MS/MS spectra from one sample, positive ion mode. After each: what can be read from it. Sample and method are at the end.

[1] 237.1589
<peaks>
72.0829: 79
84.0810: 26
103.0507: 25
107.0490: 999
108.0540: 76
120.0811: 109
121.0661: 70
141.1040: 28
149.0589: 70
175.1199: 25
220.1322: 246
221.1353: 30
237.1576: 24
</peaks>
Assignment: Likely N-(4-aminobutyl)-3-(4-hydroxyphenyl)propanimidic acid, NCCCCNC(=O)CCc1ccc(O)cc1 (C13H20N2O2, [M+H]+). Retention time: 0.7 min.
Fragment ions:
  107.0490 = C7H7O+ hydroxybenzyl
  120.0811 = C8H10N+ (loss of C5H11NO2)
  149.0589 = C9H9O2+ (piece *C(=O)CCc1ccc(O)cc1)
  220.1322 = C13H18NO2+ (loss of NH3)
  237.1576 = C13H21N2O2+ precursor
Possible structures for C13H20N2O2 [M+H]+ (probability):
  N-(4-aminobutyl)-3-(4-hydroxyphenyl)propanimidic acid, NCCCCNC(=O)CCc1ccc(O)cc1 (0.74)
  other (0.26)

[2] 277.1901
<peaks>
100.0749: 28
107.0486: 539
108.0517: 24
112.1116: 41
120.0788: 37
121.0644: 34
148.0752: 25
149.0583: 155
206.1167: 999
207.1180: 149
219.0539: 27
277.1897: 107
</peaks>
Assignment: Ion C16H25N2O2+, likely [M+H]+ of C16H24N2O2; structure open. Retention time: 1.1 min.
Fragment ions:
  107.0486 = C7H7O+ (loss of C9H18N2O)
  112.1116 = C7H14N+ (loss of C9H11NO2)
  149.0583 = C9H9O2+ (loss of C7H16N2)
  206.1167 = C12H16NO2+ (loss of C4H9N)
  277.1897 = C16H25N2O2+ precursor
Possible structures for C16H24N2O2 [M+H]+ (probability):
  O=C(CCc1ccc(O)cc1)NCCCN1CCCC1 (in silico) (0.21)
  other (0.79)

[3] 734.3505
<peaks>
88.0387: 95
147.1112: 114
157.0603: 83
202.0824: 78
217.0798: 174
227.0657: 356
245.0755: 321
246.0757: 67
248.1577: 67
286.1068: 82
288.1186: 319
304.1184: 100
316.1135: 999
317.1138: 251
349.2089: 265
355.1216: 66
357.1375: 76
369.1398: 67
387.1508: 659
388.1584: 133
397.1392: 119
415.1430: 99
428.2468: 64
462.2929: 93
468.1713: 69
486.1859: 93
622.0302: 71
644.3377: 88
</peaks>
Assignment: By mass alone: 157.0603 C6H9N2O3+, 88.0387 C3H6NO2+. Retention time: 2.9 min.

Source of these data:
Organism or sample type: Mus musculus
Acquired on: impact
Run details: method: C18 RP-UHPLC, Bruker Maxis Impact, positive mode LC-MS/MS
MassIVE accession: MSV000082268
